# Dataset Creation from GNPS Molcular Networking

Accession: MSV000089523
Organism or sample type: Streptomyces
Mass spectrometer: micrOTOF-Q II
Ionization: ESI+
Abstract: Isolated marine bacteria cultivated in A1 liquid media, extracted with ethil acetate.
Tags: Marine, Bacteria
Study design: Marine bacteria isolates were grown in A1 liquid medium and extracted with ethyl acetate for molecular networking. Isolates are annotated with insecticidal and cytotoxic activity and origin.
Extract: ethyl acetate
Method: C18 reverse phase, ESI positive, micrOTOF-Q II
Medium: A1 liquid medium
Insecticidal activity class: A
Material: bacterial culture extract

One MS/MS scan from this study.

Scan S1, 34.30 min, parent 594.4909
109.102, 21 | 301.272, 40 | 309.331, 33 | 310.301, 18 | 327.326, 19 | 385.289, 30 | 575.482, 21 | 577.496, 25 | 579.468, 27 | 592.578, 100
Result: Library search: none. No formula scored well. Fragments with one fitting formula: 109.102 C8H13+.
